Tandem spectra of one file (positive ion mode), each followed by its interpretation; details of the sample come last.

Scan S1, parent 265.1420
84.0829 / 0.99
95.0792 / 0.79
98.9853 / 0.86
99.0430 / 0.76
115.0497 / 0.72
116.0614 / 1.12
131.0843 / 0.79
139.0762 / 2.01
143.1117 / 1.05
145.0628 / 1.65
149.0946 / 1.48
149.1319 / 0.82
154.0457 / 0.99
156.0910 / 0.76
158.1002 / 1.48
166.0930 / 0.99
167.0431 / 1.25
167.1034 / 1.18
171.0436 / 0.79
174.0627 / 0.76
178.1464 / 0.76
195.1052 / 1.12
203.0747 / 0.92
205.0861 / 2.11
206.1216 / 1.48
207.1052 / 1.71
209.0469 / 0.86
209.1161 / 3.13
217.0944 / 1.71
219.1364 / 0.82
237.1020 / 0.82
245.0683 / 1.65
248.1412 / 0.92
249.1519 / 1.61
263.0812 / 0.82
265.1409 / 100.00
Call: Ion formula probably C13H22NaO4+. A better scan would help confirm this. Eluted at 176 s.

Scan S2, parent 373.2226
95.0867 / 2.62
109.1010 / 13.79 = C8H13+
119.0861 / 5.23 = C9H11+
121.0997 / 3.61
123.0798 / 2.41
133.1008 / 11.32 = C10H13+
135.1175 / 25.32 = C10H15+
137.0966 / 9.36 = C9H13O+
149.1312 / 3.39
151.1133 / 4.37
151.1478 / 4.90 = C11H19+
175.1480 / 10.56 = C13H19+
191.1423 / 3.87
193.1587 / 21.37 = C13H21O+
194.1605 / 2.02
211.1699 / 100.00 = C13H23O2+
212.1725 / 13.68
Call: [M+H]+ of C19H32O7; a weak lead is CC1=C(CCC(C)OC2OC(CO)C(O)C(O)C2O)C(C)(C)CC(=O)C1 or something close to it. Class: Fatty Acyls. Eluted at 178 s.
Possible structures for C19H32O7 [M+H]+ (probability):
- CC1=C(CCC(C)OC2OC(CO)C(O)C(O)C2O)C(C)(C)CC(=O)C1: 56%
- something else: 44%

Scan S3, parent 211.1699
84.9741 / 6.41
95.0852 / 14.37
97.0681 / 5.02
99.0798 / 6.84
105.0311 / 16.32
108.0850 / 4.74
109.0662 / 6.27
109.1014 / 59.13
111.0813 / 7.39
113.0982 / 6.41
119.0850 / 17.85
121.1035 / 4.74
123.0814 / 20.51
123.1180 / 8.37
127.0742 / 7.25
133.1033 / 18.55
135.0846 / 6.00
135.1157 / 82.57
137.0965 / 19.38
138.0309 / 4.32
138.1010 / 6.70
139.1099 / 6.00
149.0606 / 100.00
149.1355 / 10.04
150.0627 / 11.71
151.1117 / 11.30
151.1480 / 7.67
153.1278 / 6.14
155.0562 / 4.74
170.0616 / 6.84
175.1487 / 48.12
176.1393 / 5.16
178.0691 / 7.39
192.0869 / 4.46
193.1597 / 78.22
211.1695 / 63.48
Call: Ion formula C13H23O2+; adduct and structure open. Possibly formed in the source. Eluted at 179 s.

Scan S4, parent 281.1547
98.9725 / 2.67
103.0553 / 2.86
107.0493 / 100.00 = C7H7O+
108.0517 / 5.54
121.0667 / 8.08
132.0570 / 4.46
133.0653 / 62.94 = C9H9O+
134.0673 / 3.63
137.0954 / 2.99
145.0651 / 11.77 = C10H9O+
146.0758 / 4.33
147.0793 / 44.24
148.0690 / 3.18
148.0867 / 5.16
149.0951 / 2.61
158.9937 / 10.88
161.0958 / 12.99 = C11H13O+
162.0985 / 5.28
165.0900 / 2.67
177.0058 / 6.81
177.0925 / 2.67
178.0684 / 2.93
185.0474 / 3.56
187.1118 / 46.41 = C13H15O+ (loss of C6H6O)
188.1178 / 2.61
195.0136 / 3.18
196.0724 / 2.86
207.0275 / 2.74
219.0198 / 4.39
225.0408 / 3.88
239.0758 / 2.55
263.0840 / 3.25
264.1446 / 2.80
268.0987 / 74.22
269.1016 / 3.31
281.1545 / 38.01 = C19H21O2+ (precursor)
Call: Ion formula probably C19H21O2+. Eluted at 180 s.
Possible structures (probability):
- 4-[7-(4-hydroxyphenyl)hepta-1,6-dienyl]phenol, Oc1ccc(C=CCCCC=Cc2ccc(O)cc2)cc1 as [M+H]+: 19%
- 1,7-bis(4-hydroxyphenyl)-(6E)-6-hepten-3-ol, Oc1ccc(C=CCCC(O)CCc2ccc(O)cc2)cc1 as [M+H-H2O]+: 11%
- something else: 70%

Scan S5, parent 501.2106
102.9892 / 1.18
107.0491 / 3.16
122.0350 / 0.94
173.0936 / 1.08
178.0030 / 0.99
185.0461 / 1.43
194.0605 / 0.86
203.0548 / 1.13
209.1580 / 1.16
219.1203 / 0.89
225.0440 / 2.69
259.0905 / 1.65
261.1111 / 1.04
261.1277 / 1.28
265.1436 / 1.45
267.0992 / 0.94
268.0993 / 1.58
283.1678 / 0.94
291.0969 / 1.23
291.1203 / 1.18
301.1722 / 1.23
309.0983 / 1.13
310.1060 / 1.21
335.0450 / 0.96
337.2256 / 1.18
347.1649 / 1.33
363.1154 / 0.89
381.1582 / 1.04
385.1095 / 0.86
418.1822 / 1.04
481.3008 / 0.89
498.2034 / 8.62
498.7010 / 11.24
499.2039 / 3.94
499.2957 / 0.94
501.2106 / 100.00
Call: Ion formula probably C25H34NaO9+. A better scan would help confirm this. Eluted at 180 s.

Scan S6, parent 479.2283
85.0275 / 2.15
107.0491 / 100.00 = C7H7O+
108.0531 / 7.57
121.0662 / 3.45
131.0485 / 4.12 = C9H7O+
133.0656 / 32.23 = C9H9O+
134.0671 / 5.51
145.0679 / 4.99
147.0809 / 14.10 = C10H11O+
149.0587 / 4.10
149.0959 / 2.62
151.0748 / 3.29
158.0727 / 2.09
159.0795 / 2.31
161.0965 / 10.61 = C11H13O+
171.0773 / 2.01
173.0589 / 4.15
173.0977 / 2.40
187.1119 / 29.32 = C13H15O+
188.1158 / 8.58
199.0752 / 2.93
269.1020 / 3.51
281.1539 / 64.31 = C19H21O2+
282.1572 / 10.31
299.1667 / 20.06
300.1702 / 6.24
305.1521 / 4.99
306.1574 / 2.70
317.1768 / 12.45 = C19H25O4+
323.1638 / 4.62
324.1657 / 3.40
347.1614 / 4.26
348.1642 / 2.51
365.1764 / 4.43 = C23H25O4+
389.1801 / 2.93
407.1788 / 2.95
Call: [M+H]+ of C25H34O9; a weak lead is OCC1OC(OC(CCc2ccc(O)cc2)CC(O)CCc2ccc(O)cc2)C(O)C(O)C1O or something close to it. Class: Diarylheptanoids. Eluted at 180 s.
Possible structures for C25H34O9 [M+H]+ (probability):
- OCC1OC(OC(CCc2ccc(O)cc2)CC(O)CCc2ccc(O)cc2)C(O)C(O)C1O: 32%
- OCC1OC(OC(CCc2ccc(O)cc2)C(O)CCCc2ccc(O)cc2)C(O)C(O)C1O: 4%
- something else: 64%

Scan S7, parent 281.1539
98.9762 / 6.26
105.0474 / 4.58
107.0494 / 100.00 = C7H7O+
108.0541 / 6.35
116.9886 / 3.13
121.0687 / 7.95
133.0645 / 45.31 = C9H9O+
137.0975 / 3.37
145.0663 / 4.90
146.0692 / 3.05
147.0801 / 31.81 = C10H11O+
148.0803 / 4.98
149.0366 / 3.05
158.9916 / 2.89
161.0974 / 14.78 = C11H13O+
167.1192 / 2.81
172.0424 / 6.19
173.0394 / 3.29
173.0959 / 5.94 = C12H13O+
177.0075 / 6.59
177.0921 / 2.97
187.0674 / 2.97
187.1104 / 34.45
188.1196 / 3.78
209.0319 / 3.61
225.0459 / 3.61
245.1184 / 3.70
259.0925 / 4.42
263.1609 / 2.81
265.1468 / 5.46
267.0892 / 4.50
268.0965 / 73.24
269.0987 / 10.85
270.0931 / 7.31
272.7423 / 3.13
281.1532 / 38.48 = C19H21O2+ (precursor)
Call: Ion formula probably C19H21O2+. Eluted at 181 s.
Possible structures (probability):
- 4-[7-(4-hydroxyphenyl)hepta-1,6-dienyl]phenol, Oc1ccc(C=CCCCC=Cc2ccc(O)cc2)cc1 as [M+H]+: 19%
- 1,7-bis(4-hydroxyphenyl)-(6E)-6-hepten-3-ol, Oc1ccc(C=CCCC(O)CCc2ccc(O)cc2)cc1 as [M+H-H2O]+: 11%
- something else: 70%

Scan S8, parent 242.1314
95.0494 / 3.25
97.0677 / 6.87
99.0816 / 7.35
115.0549 / 11.08 = C9H7+
116.0622 / 16.75 = C9H8+•
117.0664 / 5.42
123.0372 / 3.85
132.0824 / 4.22
133.0879 / 5.54
137.0979 / 3.61
143.1101 / 3.25
145.0174 / 3.25
145.0955 / 3.85
147.1042 / 3.25
149.0967 / 4.10 = C10H13O+ (loss of C3H8ClN)
151.0339 / 8.44
151.1158 / 3.98
153.0291 / 6.14
168.0571 / 100.00 = C9H11ClN+ (loss of C4H10O)
169.0606 / 15.54
170.0539 / 12.29
171.0672 / 3.25
171.1294 / 3.37
173.1004 / 3.74
181.1666 / 3.49
182.0677 / 6.87
183.1406 / 8.44
186.0662 / 24.69
187.0774 / 3.37
206.1499 / 4.82
209.1531 / 3.74
217.0802 / 3.49
223.1395 / 8.67
224.1383 / 3.49
225.1502 / 5.42
242.1319 / 60.50 = C13H21ClNO+ (precursor)
Call: [M+H]+ of C13H20ClNO; best candidate, uncertain: threo-Dihydrobupropion, CC(NC(C)(C)C)C(O)c1cccc(Cl)c1. Class: Benzene and substituted derivatives. Eluted at 181 s.
Possible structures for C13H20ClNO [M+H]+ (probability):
- threo-Dihydrobupropion, CC(NC(C)(C)C)C(O)c1cccc(Cl)c1: 58%
- something else: 42%

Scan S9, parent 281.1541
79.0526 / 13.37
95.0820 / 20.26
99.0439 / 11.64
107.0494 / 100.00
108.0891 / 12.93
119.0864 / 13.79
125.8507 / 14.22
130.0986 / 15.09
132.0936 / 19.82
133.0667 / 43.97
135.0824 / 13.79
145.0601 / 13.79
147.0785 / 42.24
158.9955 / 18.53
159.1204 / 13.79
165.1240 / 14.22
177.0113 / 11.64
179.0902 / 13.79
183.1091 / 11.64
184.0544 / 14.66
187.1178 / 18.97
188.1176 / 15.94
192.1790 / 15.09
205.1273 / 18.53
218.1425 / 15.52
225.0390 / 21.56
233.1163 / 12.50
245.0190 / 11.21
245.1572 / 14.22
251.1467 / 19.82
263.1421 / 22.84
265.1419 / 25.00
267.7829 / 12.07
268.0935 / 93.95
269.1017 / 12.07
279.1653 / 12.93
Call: Ion formula C19H21O2+; adduct and structure open. Some main peaks are unassigned, so the spectrum may be mixed. Eluted at 182 s.

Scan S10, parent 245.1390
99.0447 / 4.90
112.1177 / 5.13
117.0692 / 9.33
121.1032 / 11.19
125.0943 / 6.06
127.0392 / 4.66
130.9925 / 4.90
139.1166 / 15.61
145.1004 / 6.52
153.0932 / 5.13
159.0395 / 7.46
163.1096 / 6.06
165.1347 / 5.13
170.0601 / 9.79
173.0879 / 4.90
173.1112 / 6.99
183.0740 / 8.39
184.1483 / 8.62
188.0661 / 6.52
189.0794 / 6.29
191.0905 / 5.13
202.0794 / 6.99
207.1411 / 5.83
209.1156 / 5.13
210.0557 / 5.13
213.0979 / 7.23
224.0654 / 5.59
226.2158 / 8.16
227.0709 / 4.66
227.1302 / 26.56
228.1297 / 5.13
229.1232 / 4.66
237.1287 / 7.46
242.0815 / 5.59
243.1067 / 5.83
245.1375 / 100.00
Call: Ion formula probably C12H21O5+. A better scan would help confirm this. Eluted at 183 s.

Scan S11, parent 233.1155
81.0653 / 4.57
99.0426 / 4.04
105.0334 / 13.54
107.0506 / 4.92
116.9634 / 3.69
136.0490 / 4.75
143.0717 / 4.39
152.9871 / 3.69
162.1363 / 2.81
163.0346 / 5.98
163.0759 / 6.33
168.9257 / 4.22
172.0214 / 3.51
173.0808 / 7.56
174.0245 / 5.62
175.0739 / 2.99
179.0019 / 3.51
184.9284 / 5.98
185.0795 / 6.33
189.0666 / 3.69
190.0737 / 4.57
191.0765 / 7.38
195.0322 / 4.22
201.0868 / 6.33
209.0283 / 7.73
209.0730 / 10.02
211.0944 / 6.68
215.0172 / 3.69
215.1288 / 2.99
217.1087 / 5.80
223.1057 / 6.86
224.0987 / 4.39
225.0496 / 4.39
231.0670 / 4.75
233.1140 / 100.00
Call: Ion formula probably C12H18NaO3+. A better scan would help confirm this. Eluted at 184 s.

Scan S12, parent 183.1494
77.0041 / 6.90
81.0351 / 4.53
86.0658 / 3.88
95.0500 / 6.25 = C6H7O+ (loss of C4H12N2)
97.9705 / 5.39
105.0717 / 5.82
113.9488 / 3.88
113.9645 / 10.56
115.9777 / 4.31
127.0082 / 4.74
129.0710 / 4.53
137.0923 / 5.82
139.0332 / 7.33
141.9572 / 12.07
155.0688 / 6.03
155.9725 / 3.67
156.1395 / 100.00 = C9H18NO+ (loss of HCN)
159.9702 / 11.42
161.0983 / 4.74
164.1073 / 4.10
165.0919 / 8.19
167.1417 / 5.39
174.0578 / 9.27
179.1094 / 6.90
179.9835 / 4.96
180.0728 / 6.46
183.1515 / 36.21 = C10H19N2O+ (precursor)
Call: Ion formula probably C10H19N2O+. Eluted at 184 s.

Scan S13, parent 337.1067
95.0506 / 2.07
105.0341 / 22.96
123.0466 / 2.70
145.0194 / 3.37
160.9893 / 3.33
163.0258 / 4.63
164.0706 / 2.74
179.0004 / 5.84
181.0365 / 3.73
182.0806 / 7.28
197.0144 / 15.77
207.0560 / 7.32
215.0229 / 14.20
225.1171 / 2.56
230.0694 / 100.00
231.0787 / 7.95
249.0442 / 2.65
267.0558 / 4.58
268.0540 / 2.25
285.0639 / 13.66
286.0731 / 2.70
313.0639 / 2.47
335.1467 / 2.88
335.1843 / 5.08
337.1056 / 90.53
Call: Ion formula probably C18H18NaO5+. A better scan would help confirm this. Eluted at 186 s.

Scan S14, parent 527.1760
153.0544 / 7.56 = C8H9O3+
154.0608 / 3.42
181.0501 / 100.00 = C9H9O4+
182.0527 / 9.81
185.0817 / 24.90 = C9H13O4+
186.0859 / 3.60
199.0589 / 8.06
325.0925 / 4.34 = C15H17O8+
343.1042 / 10.98 = C15H19O9+
Call: [M+H]+ of C24H30O13; a weak lead is COc1cc(C(=O)OCC2OC(Oc3cc(OC)c(OC)c(OC)c3)C(O)C(O)C2O)cc(OC)c1O or something close to it. Class: Tannins. Eluted at 187 s.
Possible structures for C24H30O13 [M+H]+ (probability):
- COc1cc(C(=O)OCC2OC(Oc3cc(OC)c(OC)c(OC)c3)C(O)C(O)C2O)cc(OC)c1O: 12%
- COc1cc(OC)c(OC2OC(COC(=O)c3cc(OC)c(O)c(OC)c3)C(O)C(O)C2O)c(OC)c1 (in silico): 4%
- something else: 84%

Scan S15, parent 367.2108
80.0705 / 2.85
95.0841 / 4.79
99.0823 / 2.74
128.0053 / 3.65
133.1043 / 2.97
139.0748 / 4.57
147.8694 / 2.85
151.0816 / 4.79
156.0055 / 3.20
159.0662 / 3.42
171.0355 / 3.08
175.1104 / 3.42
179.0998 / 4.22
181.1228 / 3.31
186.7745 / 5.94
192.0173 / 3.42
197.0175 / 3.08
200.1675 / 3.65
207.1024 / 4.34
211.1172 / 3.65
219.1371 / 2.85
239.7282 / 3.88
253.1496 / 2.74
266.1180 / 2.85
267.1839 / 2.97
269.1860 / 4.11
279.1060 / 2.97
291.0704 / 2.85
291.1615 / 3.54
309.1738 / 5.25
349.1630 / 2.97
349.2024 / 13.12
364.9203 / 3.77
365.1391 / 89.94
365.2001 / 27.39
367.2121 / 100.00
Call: Ion formula probably C20H31O6+. A better scan would help confirm this. Eluted at 189 s.

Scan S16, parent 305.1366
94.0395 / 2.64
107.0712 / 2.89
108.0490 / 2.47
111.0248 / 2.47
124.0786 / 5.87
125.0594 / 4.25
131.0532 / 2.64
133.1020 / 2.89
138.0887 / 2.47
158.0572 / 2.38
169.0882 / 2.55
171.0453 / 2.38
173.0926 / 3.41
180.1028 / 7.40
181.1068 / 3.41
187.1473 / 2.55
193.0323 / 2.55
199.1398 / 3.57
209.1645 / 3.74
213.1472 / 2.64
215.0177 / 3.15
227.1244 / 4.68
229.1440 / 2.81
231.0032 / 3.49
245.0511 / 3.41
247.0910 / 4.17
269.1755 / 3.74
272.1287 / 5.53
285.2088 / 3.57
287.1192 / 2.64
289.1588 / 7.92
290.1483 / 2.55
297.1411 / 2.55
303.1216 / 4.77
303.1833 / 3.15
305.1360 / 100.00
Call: Ion formula probably C15H22NaO5+. A better scan would help confirm this. Eluted at 190 s.

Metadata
Sample origin: Homo sapiens
Instrument: maXis
Study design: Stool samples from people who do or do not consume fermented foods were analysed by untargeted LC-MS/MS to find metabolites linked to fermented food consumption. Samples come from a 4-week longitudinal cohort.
Sample metadata: material: feces
Data set: Danone fermentation study
Repository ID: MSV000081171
